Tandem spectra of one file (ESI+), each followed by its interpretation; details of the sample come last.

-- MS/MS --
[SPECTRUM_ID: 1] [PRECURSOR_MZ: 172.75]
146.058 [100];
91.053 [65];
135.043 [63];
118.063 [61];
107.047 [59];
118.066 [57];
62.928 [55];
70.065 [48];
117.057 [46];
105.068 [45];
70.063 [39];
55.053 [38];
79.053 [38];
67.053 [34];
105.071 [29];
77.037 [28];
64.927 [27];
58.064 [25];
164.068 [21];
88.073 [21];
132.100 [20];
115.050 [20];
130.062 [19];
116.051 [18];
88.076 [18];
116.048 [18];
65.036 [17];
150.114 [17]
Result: No confident match or formula. RT = 6.7 min

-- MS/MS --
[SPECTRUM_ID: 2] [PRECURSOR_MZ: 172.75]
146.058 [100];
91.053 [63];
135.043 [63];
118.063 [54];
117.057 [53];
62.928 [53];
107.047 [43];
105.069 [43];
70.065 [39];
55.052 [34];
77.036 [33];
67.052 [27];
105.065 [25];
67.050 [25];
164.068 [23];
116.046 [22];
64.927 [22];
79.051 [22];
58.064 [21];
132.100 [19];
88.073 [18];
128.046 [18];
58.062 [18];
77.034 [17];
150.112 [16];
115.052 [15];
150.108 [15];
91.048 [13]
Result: Unassigned. RT = 6.7 min

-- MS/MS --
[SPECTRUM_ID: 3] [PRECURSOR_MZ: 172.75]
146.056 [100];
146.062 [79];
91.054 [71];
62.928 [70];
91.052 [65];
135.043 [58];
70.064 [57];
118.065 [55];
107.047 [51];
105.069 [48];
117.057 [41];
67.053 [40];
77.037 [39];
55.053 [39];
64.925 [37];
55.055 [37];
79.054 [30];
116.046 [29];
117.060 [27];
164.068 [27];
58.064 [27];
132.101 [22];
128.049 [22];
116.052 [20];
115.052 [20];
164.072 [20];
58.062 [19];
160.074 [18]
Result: Unknown. RT = 6.7 min

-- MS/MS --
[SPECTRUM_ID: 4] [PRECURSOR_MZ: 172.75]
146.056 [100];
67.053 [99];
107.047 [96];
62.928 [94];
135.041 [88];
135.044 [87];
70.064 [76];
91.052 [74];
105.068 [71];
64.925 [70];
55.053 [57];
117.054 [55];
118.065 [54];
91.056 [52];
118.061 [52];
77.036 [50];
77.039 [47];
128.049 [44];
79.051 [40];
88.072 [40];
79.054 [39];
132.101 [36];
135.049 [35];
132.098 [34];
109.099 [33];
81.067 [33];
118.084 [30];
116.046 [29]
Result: Not annotated. RT = 6.7 min

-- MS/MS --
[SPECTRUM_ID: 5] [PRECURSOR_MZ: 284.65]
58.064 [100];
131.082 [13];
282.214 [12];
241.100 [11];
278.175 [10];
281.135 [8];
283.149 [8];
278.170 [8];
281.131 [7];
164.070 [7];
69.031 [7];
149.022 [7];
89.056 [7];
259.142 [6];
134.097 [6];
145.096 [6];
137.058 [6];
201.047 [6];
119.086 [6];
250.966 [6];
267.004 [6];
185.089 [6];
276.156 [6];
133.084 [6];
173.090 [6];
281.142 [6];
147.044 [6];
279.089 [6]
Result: No annotation. RT = 6.7 min

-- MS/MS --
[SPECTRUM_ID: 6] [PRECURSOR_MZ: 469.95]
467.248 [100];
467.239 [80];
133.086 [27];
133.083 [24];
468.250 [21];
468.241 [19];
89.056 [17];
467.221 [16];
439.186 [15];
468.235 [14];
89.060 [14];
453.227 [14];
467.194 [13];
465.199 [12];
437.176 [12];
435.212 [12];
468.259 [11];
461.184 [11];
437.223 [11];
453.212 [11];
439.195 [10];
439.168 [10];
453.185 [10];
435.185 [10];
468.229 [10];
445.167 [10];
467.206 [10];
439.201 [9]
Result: Fragments with one fitting formula: 133.086 C6H13O3+, 89.060 C4H9O2+. Commonly read as 133.086 (polyethylene glycol unit), though other structures fit. RT = 6.7 min

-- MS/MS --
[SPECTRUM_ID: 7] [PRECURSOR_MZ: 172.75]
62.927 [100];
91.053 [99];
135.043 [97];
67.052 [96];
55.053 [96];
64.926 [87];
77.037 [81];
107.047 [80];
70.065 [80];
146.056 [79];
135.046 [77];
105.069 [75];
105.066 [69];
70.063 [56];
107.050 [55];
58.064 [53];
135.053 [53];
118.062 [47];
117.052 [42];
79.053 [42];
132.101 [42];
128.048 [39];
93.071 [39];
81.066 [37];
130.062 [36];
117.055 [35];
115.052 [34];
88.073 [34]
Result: No confident match or formula. RT = 6.7 min

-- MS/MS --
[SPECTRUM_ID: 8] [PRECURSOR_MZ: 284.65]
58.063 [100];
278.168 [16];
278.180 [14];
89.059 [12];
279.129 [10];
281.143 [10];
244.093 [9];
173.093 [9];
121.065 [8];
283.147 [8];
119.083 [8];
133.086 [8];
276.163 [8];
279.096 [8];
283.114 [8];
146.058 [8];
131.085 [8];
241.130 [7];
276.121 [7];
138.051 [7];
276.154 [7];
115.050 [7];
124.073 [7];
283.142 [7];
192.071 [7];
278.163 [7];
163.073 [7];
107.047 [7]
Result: No confident match or formula. RT = 6.7 min

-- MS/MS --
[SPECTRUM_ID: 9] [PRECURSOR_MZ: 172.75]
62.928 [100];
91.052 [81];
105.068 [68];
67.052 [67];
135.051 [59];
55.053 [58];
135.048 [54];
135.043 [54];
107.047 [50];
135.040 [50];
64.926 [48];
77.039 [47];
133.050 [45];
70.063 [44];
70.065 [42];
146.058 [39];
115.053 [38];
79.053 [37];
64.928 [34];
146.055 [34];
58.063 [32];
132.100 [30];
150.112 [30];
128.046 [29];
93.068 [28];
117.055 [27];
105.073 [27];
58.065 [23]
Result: Unknown. RT = 6.7 min

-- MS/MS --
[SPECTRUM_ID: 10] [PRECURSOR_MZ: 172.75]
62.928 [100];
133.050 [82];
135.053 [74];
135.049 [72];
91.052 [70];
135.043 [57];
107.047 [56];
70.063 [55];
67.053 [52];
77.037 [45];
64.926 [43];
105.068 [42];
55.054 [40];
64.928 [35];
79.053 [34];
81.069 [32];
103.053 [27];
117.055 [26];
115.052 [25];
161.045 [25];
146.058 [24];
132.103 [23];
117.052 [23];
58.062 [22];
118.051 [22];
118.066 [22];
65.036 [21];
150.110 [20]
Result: Unassigned. RT = 6.7 min

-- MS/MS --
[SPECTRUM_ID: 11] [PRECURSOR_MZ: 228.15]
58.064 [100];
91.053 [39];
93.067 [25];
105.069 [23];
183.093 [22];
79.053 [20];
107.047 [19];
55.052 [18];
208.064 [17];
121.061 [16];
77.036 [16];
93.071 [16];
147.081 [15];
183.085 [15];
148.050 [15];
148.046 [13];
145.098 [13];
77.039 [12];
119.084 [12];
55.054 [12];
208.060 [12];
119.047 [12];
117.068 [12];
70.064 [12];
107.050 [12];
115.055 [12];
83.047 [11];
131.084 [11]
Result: Fragments with one fitting formula: 115.055 C9H7+, 77.039 C6H5+. RT = 6.7 min

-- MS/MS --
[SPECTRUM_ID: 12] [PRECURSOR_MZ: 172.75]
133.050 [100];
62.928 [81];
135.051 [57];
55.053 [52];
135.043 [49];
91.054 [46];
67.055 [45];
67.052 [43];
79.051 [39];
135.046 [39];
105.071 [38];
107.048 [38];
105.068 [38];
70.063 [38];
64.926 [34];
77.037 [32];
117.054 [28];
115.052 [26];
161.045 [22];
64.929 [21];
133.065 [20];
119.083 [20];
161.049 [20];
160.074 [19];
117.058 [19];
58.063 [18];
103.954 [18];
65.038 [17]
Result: Unknown. RT = 6.7 min

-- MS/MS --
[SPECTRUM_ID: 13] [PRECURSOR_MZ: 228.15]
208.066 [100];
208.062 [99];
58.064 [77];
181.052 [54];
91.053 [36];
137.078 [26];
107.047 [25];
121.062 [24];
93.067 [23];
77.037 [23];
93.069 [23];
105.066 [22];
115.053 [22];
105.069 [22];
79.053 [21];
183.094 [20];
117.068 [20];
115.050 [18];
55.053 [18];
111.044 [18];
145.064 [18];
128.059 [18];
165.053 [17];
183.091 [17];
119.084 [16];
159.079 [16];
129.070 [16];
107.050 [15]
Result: Fragments with one fitting formula: 129.070 C10H9+. RT = 6.8 min

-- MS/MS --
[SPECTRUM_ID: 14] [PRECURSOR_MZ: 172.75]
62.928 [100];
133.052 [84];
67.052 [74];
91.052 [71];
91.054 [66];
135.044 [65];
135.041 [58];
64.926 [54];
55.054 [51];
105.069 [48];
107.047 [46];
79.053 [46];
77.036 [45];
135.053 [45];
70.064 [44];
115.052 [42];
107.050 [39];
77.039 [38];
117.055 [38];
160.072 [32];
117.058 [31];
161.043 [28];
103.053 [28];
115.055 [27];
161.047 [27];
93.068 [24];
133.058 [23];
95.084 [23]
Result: Not annotated. RT = 6.8 min

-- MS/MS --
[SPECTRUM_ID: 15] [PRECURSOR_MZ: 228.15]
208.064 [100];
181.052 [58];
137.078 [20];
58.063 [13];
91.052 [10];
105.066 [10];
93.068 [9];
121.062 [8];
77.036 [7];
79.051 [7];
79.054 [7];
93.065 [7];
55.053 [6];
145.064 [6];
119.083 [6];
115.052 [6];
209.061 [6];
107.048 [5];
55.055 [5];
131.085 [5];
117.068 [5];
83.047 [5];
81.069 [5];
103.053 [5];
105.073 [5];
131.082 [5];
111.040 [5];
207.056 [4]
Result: Fragments with one fitting formula: 131.085 C10H11+, 55.055 C4H7+. RT = 6.8 min

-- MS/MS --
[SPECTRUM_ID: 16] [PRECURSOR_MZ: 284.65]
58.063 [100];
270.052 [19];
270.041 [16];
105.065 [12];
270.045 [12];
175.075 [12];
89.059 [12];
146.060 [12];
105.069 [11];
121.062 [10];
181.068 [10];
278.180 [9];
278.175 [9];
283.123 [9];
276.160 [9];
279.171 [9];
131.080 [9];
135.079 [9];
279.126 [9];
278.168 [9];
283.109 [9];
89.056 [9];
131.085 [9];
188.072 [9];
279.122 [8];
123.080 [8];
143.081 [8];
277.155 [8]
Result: No confident match or formula. RT = 6.8 min

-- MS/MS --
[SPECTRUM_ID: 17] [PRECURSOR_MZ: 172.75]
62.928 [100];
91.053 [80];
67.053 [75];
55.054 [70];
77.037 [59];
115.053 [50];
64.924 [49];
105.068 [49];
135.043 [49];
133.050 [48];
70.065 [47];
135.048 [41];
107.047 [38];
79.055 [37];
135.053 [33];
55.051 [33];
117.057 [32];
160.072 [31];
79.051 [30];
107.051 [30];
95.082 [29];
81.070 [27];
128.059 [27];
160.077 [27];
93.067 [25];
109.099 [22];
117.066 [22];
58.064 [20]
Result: Not annotated. RT = 6.8 min

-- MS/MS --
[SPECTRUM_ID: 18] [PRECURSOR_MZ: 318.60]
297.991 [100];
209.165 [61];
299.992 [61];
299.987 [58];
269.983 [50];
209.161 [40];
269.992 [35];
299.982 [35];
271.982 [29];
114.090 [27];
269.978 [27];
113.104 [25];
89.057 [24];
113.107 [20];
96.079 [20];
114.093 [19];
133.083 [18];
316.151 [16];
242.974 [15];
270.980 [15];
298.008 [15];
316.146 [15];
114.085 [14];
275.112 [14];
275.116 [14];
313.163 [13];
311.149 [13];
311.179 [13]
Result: Reads as inorganic or metal-containing ion. A better scan would help confirm this. RT = 6.8 min

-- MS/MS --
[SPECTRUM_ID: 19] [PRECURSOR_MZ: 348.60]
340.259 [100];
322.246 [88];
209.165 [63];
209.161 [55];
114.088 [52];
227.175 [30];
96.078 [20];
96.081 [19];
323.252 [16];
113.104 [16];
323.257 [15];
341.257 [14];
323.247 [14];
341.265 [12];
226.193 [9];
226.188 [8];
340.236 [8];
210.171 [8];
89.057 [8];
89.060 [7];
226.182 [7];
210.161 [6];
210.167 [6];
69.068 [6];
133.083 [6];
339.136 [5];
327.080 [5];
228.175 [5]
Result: Fragments with one fitting formula: 96.081 C6H10N+, 89.060 C4H9O2+. RT = 6.8 min

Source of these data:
Organism listed for the study: Water
Material: river water passive sampler extract
Method: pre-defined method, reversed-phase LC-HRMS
